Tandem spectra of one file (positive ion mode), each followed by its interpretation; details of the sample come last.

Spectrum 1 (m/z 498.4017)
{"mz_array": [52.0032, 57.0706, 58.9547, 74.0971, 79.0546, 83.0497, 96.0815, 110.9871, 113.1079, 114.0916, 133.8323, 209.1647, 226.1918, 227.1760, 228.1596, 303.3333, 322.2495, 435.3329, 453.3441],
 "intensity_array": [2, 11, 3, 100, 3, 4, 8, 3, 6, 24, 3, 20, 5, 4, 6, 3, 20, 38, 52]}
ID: Mass differences fit C2H7N to 453.3441. Fragments with one fitting formula: 114.0916 C6H12NO+, 113.1079 C6H13N2+, 96.0815 C6H10N+, 74.0971 C4H12N+. tR 228 s.

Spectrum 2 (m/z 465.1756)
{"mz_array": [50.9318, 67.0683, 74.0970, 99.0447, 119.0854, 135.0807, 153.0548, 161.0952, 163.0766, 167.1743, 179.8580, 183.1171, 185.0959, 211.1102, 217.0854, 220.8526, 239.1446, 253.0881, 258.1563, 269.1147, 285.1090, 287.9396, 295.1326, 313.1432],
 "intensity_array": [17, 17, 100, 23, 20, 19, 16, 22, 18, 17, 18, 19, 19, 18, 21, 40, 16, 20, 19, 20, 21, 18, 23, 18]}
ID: Fragments with one fitting formula: 153.0548 C8H9O3+, 135.0807 C9H11O+, 99.0447 C5H7O2+, 74.0970 C4H12N+. tR 230 s.

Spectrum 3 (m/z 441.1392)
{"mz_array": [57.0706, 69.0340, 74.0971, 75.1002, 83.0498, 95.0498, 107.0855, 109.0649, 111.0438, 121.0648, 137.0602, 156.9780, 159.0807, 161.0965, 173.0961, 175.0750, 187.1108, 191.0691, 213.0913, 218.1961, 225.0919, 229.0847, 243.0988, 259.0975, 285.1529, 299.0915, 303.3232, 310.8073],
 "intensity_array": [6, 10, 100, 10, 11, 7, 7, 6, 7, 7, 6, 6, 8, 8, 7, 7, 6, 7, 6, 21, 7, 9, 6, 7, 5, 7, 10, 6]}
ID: Fragments with one fitting formula: 137.0602 C8H9O2+, 121.0648 C8H9O+, 109.0649 C7H9O+, 107.0855 C8H11+, 95.0498 C6H7O+, 83.0498 C5H7O+, 74.0971 C4H12N+, 69.0340 C4H5O+. tR 230 s.

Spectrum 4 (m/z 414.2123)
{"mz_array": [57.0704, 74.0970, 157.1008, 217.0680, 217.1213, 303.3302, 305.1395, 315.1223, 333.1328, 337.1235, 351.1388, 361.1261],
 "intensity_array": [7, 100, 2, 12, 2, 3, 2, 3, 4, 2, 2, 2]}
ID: Fragments with one fitting formula: 74.0970 C4H12N+, 57.0704 C4H9+. tR 231 s.

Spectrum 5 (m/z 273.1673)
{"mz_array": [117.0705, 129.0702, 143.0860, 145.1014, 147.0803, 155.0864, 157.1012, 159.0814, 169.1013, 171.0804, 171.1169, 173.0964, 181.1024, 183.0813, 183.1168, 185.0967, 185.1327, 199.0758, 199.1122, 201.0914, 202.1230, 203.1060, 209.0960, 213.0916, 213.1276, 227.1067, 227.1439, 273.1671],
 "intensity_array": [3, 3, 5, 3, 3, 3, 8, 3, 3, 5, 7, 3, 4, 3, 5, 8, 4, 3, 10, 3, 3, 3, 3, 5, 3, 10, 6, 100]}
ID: The ion is C12H26NaO5+. Another ion of the same compound would help confirm this. tR 231 s.

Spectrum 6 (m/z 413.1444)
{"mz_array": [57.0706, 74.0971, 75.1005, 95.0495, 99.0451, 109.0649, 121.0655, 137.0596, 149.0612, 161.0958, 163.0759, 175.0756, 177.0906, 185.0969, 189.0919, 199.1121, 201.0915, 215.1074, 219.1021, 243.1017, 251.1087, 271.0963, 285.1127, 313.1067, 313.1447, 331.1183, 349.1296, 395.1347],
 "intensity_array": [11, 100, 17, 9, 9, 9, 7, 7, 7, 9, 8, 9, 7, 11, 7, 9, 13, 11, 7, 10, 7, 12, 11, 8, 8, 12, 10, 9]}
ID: Best ion formula, uncertain: C19H25O10+. Much of the strong signal is not assigned to this ion. tR 232 s.

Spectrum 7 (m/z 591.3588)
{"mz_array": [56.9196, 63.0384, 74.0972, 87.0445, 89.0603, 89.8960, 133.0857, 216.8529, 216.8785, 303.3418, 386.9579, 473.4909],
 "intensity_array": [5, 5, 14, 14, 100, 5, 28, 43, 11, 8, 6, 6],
 "annotation": ["", "", "", "C4H7O2+", "C4H9O2+ (piece *CCOCCO)", "", "C6H13O3+ (piece *CCOCCOCCO)", "", "", "", "", ""]}
ID: [M+H]+ of C26H54O14, probably HO-PEG13-OH, OCCOCCOCCOCCOCCOCCOCCOCCOCCOCCOCCOCCOCCO. Estimated probability 0.81. tR 235 s.
Possible structures for C26H54O14 [M+H]+ (probability): HO-PEG13-OH, OCCOCCOCCOCCOCCOCCOCCOCCOCCOCCOCCOCCOCCO (0.81); not listed (0.19)

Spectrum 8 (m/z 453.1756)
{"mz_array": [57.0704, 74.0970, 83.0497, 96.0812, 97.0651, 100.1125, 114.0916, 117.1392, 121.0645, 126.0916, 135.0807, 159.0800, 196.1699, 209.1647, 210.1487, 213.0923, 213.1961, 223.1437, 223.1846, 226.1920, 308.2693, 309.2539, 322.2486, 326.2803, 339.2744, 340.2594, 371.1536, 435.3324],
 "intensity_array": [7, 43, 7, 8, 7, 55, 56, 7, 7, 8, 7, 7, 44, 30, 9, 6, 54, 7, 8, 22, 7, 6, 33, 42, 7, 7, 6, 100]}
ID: Best ion formula, uncertain: C22H29O10+. The call may need more than this one scan. Much of the strong signal is not assigned to this ion. tR 237 s.

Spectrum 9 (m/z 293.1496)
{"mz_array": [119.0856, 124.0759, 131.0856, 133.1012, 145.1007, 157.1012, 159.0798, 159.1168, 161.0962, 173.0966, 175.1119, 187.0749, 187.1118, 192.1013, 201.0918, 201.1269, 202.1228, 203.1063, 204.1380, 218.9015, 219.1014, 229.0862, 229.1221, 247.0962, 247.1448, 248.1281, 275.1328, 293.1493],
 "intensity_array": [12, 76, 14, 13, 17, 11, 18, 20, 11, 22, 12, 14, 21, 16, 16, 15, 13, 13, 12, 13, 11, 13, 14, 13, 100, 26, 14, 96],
 "annotation": ["C9H11+", "C7H10NO+", "C10H11+", "C10H13+", "C11H13+", "C12H13+", "", "C12H15+", "C11H13O+", "C12H13O+", "C12H15O+", "", "C13H15O+", "", "C13H13O2+", "", "C13H16NO+", "", "C13H18NO+", "", "C13H15O3+", "C14H13O3+", "", "", "C14H19N2O2+", "C14H18NO3+", "", "C15H21N2O4+ precursor"]}
ID: Best ion formula, uncertain: C15H21N2O4+. Estimated probability 0.52. tR 239 s.
Possible structures for C15H20N2O4 [M+H]+ (probability): Epiderstatin, CC1CC(C)C(O)=NC1=CC(=O)CC1CC(=O)N=C(O)C1 (0.37); not listed (0.63)

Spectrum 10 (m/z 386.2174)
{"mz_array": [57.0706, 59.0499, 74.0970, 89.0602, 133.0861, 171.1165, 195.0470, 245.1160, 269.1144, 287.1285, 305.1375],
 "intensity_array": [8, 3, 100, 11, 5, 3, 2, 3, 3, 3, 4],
 "annotation": ["C4H9+", "", "C4H12N+", "C4H9O2+", "C6H13O3+", "", "", "", "", "", ""]}
ID: Best ion formula, uncertain: C19H32NO7+. Another ion of the same compound would help confirm this. Estimated probability 0.70. tR 242 s.

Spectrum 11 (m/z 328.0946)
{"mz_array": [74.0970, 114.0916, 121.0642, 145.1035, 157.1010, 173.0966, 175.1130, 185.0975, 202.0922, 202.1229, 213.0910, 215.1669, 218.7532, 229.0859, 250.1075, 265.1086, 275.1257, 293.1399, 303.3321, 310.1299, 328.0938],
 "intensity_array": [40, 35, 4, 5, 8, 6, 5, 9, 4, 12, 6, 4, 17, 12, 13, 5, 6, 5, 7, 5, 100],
 "annotation": ["C4H12N+", "C6H12NO+", "C8H9O+", "", "C12H13+", "C12H13O+", "C12H15O+", "C13H13O+", "", "C13H16NO+", "C14H13O2+", "", "", "C14H13O3+", "C13H16NO4+", "", "", "", "", "", "C16H19KNO4+ precursor"]}
ID: Best ion formula, uncertain: C16H19KNO4+. Another ion of the same compound would help confirm this. Estimated probability 0.52. tR 246 s.

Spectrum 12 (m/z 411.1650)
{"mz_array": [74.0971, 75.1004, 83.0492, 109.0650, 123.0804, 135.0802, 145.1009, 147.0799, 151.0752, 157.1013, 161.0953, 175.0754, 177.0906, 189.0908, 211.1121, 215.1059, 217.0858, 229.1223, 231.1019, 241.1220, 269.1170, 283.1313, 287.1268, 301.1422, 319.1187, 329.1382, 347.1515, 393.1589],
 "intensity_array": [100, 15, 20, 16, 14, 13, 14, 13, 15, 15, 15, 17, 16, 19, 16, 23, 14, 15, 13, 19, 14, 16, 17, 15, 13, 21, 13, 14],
 "annotation": ["", "", "C5H7O+", "C7H9O+", "C8H11O+", "C9H11O+", "C11H13+", "", "C9H11O2+", "C12H13+", "", "C11H11O2+", "C11H13O2+", "C12H13O2+", "C15H15O+", "", "C13H13O3+", "C15H17O2+", "C14H15O3+", "", "", "", "", "", "C17H19O6+", "", "", ""]}
ID: Ion C20H27O9+, likely [M+H]+ of C20H26O9; structure open. Estimated probability 0.95. tR 250 s.

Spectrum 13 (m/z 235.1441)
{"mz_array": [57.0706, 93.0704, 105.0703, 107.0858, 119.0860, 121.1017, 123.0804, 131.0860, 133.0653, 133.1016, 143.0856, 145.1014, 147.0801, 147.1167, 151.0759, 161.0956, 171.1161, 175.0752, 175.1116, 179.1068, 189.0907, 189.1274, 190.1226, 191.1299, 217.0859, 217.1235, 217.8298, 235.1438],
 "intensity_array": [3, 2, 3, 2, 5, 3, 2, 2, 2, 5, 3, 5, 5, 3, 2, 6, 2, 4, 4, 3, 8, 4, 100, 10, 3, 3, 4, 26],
 "annotation": ["", "", "", "", "C9H11+", "", "", "", "", "C10H13+", "", "C11H13+", "C10H11O+", "", "", "", "", "C11H11O2+", "C12H15O+", "", "C12H13O2+", "", "C12H16NO+", "", "", "", "", "C13H19N2O2+ precursor"]}
ID: Ion C13H19N2O2+, likely [M+H]+ of C13H18N2O2; structure open. Estimated probability 0.86. tR 250 s.

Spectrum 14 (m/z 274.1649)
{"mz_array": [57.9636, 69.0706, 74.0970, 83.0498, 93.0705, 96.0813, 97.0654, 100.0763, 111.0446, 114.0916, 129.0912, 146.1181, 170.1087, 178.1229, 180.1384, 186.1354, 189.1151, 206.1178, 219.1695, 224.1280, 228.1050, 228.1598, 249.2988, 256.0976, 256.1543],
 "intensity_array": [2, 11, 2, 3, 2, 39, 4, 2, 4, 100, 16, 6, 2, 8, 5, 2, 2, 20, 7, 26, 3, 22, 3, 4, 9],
 "annotation": ["", "C5H9+", "", "", "", "C6H10N+", "C6H9O+", "", "", "C6H12NO+", "C7H13O2+", "C7H16NO2+", "", "C11H16NO+", "C11H18NO+", "", "", "C12H16NO2+", "", "C12H18NO3+", "", "C12H22NO3+", "", "", "C13H22NO4+"]}
ID: [M+H]+ of C13H23NO5; best candidate, uncertain: 6-[(6-methoxy-6-oxohexyl)amino]-6-oxohexanoic acid, COC(=O)CCCCCNC(=O)CCCCC(=O)O. Estimated probability 0.66. tR 252 s.
Possible structures for C13H23NO5 [M+H]+ (probability): 6-[(6-methoxy-6-oxohexyl)amino]-6-oxohexanoic acid, COC(=O)CCCCCNC(=O)CCCCC(=O)O (0.66); not listed (0.34)

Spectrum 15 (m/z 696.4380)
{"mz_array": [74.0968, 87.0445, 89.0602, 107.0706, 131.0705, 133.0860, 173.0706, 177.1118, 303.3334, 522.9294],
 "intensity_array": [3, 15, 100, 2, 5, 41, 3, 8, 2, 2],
 "annotation": ["", "C4H7O2+", "C4H9O2+ (piece *CCOCCO)", "", "C6H11O3+", "C6H13O3+ (piece *CCOCCOCCO)", "", "C8H17O4+ (piece *CCOCCOCCOCCO)", "", ""]}
ID: [M+NH4]+ of C30H62O16, probably HO-PEG15-OH, OCCOCCOCCOCCOCCOCCOCCOCCOCCOCCOCCOCCOCCOCCOCCO. Class: Organooxygen compounds. Estimated probability 0.89. tR 252 s.
Possible structures for C30H62O16 [M+NH4]+ (probability): HO-PEG15-OH, OCCOCCOCCOCCOCCOCCOCCOCCOCCOCCOCCOCCOCCOCCOCCO (0.89); not listed (0.11)

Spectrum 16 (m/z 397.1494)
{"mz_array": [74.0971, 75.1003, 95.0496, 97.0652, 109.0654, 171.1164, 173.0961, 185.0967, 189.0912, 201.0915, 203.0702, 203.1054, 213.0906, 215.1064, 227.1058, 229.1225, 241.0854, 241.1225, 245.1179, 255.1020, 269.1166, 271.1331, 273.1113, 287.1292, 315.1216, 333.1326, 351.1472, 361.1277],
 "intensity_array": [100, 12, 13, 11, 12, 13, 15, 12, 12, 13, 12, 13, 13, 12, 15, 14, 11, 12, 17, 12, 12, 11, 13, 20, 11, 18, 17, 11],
 "annotation": ["", "", "C6H7O+", "C6H9O+", "C7H9O+", "C13H15+", "C12H13O+", "C13H13O+", "C12H13O2+", "C13H13O2+", "C12H11O3+", "", "", "C14H15O2+", "", "C15H17O2+", "", "C16H17O2+", "C15H17O3+", "C16H15O3+", "", "C17H19O3+", "", "C17H19O4+", "", "", "", ""]}
ID: Ion C19H25O9+, likely [M+H]+ of C19H24O9; structure open. A better scan would help confirm this. Estimated probability 0.91. tR 252 s.

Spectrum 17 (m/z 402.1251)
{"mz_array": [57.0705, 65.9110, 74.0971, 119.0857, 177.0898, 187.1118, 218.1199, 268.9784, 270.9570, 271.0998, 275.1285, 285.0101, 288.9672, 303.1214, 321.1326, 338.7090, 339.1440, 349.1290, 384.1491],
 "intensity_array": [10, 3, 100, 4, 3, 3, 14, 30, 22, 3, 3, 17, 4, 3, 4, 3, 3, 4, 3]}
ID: Fragments with one fitting formula: 74.0971 C4H12N+, 57.0705 C4H9+. tR 255 s.

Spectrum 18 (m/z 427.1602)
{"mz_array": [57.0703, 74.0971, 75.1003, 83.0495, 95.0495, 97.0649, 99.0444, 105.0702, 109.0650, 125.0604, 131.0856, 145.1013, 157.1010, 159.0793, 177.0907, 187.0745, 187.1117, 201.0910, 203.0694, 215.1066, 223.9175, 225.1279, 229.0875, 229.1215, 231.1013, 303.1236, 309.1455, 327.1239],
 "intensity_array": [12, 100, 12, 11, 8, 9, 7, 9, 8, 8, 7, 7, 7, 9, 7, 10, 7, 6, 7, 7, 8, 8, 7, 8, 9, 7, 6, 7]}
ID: Best ion formula, uncertain: C20H27O10+. Another ion of the same compound would help confirm this. Much of the strong signal is not assigned to this ion. tR 257 s.

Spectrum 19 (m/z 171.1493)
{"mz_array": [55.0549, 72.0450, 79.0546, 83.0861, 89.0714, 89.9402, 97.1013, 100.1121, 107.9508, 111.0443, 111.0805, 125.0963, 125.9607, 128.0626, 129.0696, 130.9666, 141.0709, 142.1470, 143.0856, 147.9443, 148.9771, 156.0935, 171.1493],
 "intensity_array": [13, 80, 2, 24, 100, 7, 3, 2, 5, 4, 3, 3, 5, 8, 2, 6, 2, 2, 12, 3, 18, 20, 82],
 "annotation": ["C4H7+", "C3H6NO+", "", "C6H11+", "C3H9N2O+", "", "", "", "", "", "", "", "", "", "", "", "", "", "", "", "", "", "C9H19N2O+ precursor"]}
ID: [M+H]+ of C9H18N2O; best candidate, uncertain: 3-Cyclohexyl-1,1-dimethylurea, CN(C)C(=O)NC1CCCCC1. Estimated probability 0.54. tR 257 s.
Possible structures for C9H18N2O [M+H]+ (probability): 3-Cyclohexyl-1,1-dimethylurea, CN(C)C(=O)NC1CCCCC1 (0.54); not listed (0.46)

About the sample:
Source given for the study: environmental samples
MS platform: Q Exactive HF
Preparation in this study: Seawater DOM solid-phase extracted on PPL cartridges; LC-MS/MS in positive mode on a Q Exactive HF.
Run details: extract: PPL solid-phase extraction; method: LC-MS/MS positive mode, Q Exactive HF; setting: incubation experiment E2; material: seawater dissolved organic matter
Data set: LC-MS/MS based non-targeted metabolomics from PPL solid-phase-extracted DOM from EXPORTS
